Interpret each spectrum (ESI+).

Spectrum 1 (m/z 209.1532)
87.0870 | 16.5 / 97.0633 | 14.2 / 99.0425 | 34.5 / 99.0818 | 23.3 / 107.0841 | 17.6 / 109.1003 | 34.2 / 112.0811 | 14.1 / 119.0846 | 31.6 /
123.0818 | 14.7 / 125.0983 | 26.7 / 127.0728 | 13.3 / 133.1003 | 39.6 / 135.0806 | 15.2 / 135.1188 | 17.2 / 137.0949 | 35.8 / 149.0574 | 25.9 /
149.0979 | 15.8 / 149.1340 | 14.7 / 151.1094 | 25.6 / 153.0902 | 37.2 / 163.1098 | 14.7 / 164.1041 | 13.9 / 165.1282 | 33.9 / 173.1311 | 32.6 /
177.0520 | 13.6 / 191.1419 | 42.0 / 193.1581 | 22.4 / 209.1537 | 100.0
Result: Ion formula C13H21O2+; adduct and structure open. A better scan would help confirm this. tR 3.8 min.

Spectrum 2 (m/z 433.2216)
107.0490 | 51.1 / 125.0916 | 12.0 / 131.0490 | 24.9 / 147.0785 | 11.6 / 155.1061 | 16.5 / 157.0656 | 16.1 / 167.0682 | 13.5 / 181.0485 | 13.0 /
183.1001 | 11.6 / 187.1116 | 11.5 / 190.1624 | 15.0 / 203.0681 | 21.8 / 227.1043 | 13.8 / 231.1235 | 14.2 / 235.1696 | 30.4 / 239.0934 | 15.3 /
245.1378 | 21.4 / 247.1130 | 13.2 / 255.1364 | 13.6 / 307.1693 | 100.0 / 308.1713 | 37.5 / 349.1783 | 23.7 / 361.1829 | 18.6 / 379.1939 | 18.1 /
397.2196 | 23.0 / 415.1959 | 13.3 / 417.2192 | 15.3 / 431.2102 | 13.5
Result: Best ion formula, uncertain: C24H33O7+. A better scan would help confirm this. tR 3.8 min.

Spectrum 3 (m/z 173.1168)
85.0253 | 5.6 / 89.0209 | 4.8 / 95.0850 | 54.3 "C7H11+ (loss of C2H6O3)" / 96.0857 | 8.2 / 101.0251 | 4.4 / 101.0930 | 4.6 / 101.1070 | 4.6 / 106.0762 | 5.4 /
109.1008 | 20.6 "C8H13+ (loss of CH2O2 + H2O)" / 113.0231 | 5.2 / 113.0963 | 42.7 "C7H13O+ (loss of C2H4O2)" / 114.0675 | 4.9 / 114.1007 | 9.8 / 119.0880 | 9.5 / 120.0879 | 6.8 / 127.1127 | 10.8 "C8H15O+ (loss of CH2O2)" /
129.0619 | 4.3 / 137.0951 | 25.9 "C9H13O+ (loss of 2 H2O)" / 138.0978 | 4.5 / 145.1006 | 4.6 / 147.1251 | 5.3 / 151.0502 | 4.2 / 151.0673 | 5.0 / 155.1063 | 100.0 "C9H15O2+ (loss of H2O)" /
156.1115 | 15.0 / 156.1457 | 6.2 / 163.0642 | 5.2 / 173.1163 | 17.1 "C9H17O3+ precursor"
Result: C9H17O3+; most likely C9H16O3 as [M+H]+. No structure assigned. Estimated probability 0.89. tR 3.8 min.

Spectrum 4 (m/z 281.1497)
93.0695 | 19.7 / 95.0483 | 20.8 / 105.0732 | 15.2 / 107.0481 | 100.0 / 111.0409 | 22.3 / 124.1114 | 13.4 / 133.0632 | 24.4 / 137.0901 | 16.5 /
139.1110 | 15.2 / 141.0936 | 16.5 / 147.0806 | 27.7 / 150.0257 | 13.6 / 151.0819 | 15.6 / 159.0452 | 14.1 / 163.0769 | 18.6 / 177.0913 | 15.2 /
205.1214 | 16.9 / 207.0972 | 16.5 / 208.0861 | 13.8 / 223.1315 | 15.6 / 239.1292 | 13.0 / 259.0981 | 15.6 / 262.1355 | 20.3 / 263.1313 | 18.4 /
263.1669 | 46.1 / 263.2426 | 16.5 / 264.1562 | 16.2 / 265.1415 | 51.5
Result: Fragments with one fitting formula: 124.1114 C8H14N+, 93.0695 C7H9+. tR 3.8 min.

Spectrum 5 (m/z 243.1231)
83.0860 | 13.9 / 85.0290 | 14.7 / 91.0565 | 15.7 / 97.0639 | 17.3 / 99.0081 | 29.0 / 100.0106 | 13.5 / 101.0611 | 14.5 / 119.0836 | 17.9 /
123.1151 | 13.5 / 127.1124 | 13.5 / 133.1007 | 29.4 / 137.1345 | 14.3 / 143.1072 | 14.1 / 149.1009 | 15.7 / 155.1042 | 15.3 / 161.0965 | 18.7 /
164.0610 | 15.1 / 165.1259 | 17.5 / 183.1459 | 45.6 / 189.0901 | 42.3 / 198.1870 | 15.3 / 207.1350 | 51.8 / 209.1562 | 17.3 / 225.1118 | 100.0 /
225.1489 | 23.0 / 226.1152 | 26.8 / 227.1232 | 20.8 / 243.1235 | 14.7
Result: Best ion formula, uncertain: C12H19O5+. tR 3.8 min.

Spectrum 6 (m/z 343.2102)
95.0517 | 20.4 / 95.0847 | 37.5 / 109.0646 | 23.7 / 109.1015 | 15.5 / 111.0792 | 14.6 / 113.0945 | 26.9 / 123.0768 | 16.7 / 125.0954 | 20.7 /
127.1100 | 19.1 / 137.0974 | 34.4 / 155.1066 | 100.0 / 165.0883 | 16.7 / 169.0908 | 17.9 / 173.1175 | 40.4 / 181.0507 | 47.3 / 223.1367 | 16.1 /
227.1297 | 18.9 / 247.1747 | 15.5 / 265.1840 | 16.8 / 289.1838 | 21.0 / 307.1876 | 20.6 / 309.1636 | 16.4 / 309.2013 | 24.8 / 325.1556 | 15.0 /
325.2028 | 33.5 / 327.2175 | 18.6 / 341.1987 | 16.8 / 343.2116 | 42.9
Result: Best ion formula, uncertain: C18H31O6+. A better scan would help confirm this. tR 3.8 min.

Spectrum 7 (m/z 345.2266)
95.0457 | 7.4 / 95.0840 | 23.7 / 99.0456 | 10.3 / 99.0800 | 8.2 "C6H11O+" / 107.0486 | 10.1 "C7H7O+" / 109.1001 | 22.4 / 113.0955 | 18.2 "C7H13O+" / 119.0847 | 14.1 "C9H11+" /
125.0947 | 9.0 / 135.0800 | 7.5 "C9H11O+" / 137.0958 | 23.4 "C9H13O+" / 155.1070 | 100.0 "C9H15O2+ (loss of C9H18O4)" / 156.1101 | 7.6 / 167.1395 | 6.5 / 173.1170 | 19.7 "C9H17O3+ (loss of C9H16O3)" / 181.0494 | 6.5 "C9H9O4+ (loss of C9H24O2)" /
209.1138 | 8.6 / 251.1583 | 6.8 / 273.1847 | 6.4 "C18H25O2+ (loss of H8O4)" / 275.1947 | 6.4 / 293.2109 | 6.7 / 308.1895 | 6.5 / 309.1708 | 8.0 / 311.1828 | 7.8 /
327.1790 | 7.7 / 327.2112 | 8.2 / 343.2139 | 8.0 / 345.2279 | 7.6 "C18H33O6+ precursor"
Result: Best ion formula, uncertain: C18H33O6+. A better scan would help confirm this. Estimated probability 0.73. tR 3.9 min.

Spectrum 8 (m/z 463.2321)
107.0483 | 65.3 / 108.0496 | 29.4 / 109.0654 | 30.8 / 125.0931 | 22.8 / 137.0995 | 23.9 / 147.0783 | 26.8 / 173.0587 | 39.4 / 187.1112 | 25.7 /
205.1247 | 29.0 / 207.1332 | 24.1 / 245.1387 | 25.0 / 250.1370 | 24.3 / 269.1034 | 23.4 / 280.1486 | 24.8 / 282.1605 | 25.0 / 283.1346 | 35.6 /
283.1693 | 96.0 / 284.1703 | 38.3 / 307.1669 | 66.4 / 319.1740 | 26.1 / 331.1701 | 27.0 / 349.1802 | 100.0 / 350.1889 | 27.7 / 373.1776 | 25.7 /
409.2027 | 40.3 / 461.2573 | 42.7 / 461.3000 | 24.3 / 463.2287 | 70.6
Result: Mass differences fit C6H12O6 to 283.1693. Fragments with one fitting formula: 109.0654 C7H9O+. tR 3.9 min.

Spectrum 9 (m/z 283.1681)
101.0230 | 4.0 / 107.0488 | 100.0 "C7H7O+ (loss of C12H16O)" / 108.0521 | 7.7 / 127.1126 | 5.7 "C8H15O+ (loss of C11H8O)" / 131.0548 | 3.4 / 133.0647 | 6.7 "C9H9O+ (loss of C10H14O)" / 147.0794 | 5.8 "C10H11O+ (loss of C9H12O)" / 148.0816 | 3.5 /
151.1112 | 6.0 "C10H15O+ (loss of C9H8O)" / 155.1046 | 3.5 / 157.0682 | 3.5 / 159.0828 | 3.9 / 165.0903 | 4.3 "C10H13O2+ (loss of C9H10)" / 165.1270 | 4.6 "C11H17O+ (loss of C8H6O)" / 166.1197 | 3.6 / 179.1065 | 4.2 "C11H15O2+ (loss of C8H8)" /
183.0962 | 7.3 / 189.1276 | 11.7 "C13H17O+ (loss of C6H6O)" / 190.1441 | 3.7 / 208.1356 | 3.5 / 223.1304 | 4.9 / 249.1452 | 5.4 / 259.1173 | 3.8 / 265.1432 | 10.3 /
266.1472 | 5.4 / 267.1603 | 3.9 / 267.1958 | 3.8 / 283.1693 | 44.5 "C19H23O2+ precursor"
Result: Best ion formula, uncertain: C19H23O2+. A better scan would help confirm this. Estimated probability 0.85. tR 3.9 min.

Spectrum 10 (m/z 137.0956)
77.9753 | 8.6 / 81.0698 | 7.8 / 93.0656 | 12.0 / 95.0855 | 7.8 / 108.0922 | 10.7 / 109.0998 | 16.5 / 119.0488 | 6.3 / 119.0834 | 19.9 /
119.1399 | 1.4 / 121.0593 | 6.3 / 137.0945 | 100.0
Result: Mass differences fit CO to 109.0998, C2H2O to 95.0855. Fragments with one fitting formula: 95.0855 C7H11+, 81.0698 C6H9+. tR 3.9 min.

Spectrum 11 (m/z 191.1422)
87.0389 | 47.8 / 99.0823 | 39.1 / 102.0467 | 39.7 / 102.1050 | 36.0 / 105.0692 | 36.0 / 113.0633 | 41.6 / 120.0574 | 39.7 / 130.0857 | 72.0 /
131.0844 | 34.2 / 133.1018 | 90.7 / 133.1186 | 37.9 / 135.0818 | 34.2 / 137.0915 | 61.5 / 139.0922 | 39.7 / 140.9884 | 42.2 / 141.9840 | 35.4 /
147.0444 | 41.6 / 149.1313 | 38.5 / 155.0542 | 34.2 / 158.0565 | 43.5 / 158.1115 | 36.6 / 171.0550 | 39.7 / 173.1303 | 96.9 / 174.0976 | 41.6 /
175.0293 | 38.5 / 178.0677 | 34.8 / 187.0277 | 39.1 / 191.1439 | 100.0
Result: Ion formula C13H19O+; adduct and structure open. A better scan would help confirm this. Some main peaks are unassigned, so the spectrum may be mixed. tR 3.9 min.

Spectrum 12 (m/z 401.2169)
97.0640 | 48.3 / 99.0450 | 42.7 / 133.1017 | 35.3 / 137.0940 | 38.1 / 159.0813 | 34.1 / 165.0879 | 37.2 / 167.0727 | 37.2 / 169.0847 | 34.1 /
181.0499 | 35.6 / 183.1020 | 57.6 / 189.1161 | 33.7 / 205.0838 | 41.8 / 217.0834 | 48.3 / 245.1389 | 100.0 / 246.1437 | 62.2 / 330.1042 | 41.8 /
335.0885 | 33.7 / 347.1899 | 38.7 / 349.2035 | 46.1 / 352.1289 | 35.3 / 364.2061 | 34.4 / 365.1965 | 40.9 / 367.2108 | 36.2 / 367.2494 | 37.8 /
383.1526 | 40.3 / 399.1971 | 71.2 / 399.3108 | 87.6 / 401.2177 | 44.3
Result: Best ion formula, uncertain: C20H33O8+. Some main peaks are unassigned, so the spectrum may be mixed. tR 3.9 min.

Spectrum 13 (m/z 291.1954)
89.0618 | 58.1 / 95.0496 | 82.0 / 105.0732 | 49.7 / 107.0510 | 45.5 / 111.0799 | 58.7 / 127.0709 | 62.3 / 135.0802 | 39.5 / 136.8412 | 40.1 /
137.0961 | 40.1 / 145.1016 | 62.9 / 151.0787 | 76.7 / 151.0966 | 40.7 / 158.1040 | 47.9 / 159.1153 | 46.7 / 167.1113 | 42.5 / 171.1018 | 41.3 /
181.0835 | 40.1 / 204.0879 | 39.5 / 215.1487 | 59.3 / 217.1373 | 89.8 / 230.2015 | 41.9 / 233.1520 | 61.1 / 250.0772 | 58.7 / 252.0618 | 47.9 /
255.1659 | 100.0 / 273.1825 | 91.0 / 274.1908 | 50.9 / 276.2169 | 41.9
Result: Best ion formula, uncertain: C18H27O3+. Some main peaks are unassigned, so the spectrum may be mixed. tR 3.9 min.

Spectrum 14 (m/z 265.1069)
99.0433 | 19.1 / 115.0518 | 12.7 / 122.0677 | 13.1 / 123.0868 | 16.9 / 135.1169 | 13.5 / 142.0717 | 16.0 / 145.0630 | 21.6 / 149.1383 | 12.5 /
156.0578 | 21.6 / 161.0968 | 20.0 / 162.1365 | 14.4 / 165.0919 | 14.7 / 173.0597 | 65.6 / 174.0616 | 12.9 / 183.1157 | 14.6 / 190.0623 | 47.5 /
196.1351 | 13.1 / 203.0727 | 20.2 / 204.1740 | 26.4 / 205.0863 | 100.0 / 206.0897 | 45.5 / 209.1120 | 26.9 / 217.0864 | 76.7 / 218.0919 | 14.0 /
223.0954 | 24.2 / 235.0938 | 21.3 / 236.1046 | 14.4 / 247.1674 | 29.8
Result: Best ion formula, uncertain: C14H17O5+. tR 4.0 min.

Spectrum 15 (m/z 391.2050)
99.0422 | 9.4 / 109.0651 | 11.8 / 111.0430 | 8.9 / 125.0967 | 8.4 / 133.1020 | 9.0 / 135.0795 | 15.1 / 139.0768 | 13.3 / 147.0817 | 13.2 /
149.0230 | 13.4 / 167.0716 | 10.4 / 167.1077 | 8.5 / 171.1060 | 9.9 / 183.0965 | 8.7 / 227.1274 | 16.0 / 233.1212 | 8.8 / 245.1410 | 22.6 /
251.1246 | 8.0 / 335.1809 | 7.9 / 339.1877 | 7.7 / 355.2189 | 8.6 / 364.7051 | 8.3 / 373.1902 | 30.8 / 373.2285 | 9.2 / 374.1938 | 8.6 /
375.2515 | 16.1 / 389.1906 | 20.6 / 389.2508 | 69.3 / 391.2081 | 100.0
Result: Fragments with one fitting formula: 167.1077 C10H15O2+, 133.1020 C10H13+, 125.0967 C8H13O+, 109.0651 C7H9O+. tR 4.0 min.

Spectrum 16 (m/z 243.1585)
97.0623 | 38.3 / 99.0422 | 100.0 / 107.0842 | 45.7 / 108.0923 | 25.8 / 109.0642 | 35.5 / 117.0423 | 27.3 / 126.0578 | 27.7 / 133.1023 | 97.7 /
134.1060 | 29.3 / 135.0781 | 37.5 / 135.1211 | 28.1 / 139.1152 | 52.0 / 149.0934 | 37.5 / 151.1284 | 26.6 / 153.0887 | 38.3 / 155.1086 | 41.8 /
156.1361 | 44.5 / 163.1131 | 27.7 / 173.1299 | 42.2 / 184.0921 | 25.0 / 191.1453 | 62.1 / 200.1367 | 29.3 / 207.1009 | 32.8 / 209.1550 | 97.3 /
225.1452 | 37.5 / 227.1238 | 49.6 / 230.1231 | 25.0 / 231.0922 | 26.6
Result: Best ion formula, uncertain: C13H23O4+. A better scan would help confirm this. Some main peaks are unassigned, so the spectrum may be mixed. tR 4.0 min.

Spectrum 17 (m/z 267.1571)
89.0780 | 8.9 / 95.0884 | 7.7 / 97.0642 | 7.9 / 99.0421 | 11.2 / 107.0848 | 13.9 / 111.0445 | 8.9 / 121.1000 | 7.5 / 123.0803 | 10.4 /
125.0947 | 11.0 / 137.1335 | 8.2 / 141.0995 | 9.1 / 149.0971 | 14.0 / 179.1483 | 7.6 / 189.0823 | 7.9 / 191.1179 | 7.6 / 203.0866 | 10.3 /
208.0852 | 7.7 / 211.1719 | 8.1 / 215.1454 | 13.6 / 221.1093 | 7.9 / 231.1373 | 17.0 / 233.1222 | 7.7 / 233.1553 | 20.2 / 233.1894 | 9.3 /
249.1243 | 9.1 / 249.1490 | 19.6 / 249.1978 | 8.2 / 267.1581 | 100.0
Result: Best ion formula, uncertain: C13H24NaO4+. A better scan would help confirm this. tR 4.0 min.

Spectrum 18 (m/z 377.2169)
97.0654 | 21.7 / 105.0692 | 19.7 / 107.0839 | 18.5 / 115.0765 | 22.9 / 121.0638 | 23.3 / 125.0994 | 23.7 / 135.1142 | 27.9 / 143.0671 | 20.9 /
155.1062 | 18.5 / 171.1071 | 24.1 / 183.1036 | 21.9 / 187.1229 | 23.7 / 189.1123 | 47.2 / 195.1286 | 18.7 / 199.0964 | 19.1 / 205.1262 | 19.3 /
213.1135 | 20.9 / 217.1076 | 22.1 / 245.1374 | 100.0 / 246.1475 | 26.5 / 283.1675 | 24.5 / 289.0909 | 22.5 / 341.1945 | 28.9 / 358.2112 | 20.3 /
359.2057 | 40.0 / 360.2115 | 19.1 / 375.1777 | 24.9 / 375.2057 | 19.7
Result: Best ion formula, uncertain: C18H33O8+. tR 4.0 min.

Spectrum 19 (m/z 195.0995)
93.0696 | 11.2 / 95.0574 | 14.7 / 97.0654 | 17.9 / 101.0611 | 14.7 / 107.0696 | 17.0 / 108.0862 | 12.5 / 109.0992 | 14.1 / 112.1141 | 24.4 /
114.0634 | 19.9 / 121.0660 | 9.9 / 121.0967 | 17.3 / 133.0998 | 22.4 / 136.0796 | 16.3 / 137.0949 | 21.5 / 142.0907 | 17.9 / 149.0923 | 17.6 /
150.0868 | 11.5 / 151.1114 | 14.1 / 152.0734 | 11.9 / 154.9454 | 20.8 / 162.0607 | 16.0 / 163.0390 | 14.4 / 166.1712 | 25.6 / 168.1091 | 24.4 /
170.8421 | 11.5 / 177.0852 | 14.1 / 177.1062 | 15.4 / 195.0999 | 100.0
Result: Best ion formula, uncertain: C9H16NaO3+. A better scan would help confirm this. tR 4.0 min.

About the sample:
Listed for the study as a whole: Homo sapiens, environmental samples
Instrument: maXis
Preparation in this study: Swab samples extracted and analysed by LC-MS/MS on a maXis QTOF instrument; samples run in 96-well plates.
Run details: material: house floor surface
Dataset: Amazon skin and environmental samples
Keywords: Amazon, skin, environment
Accession: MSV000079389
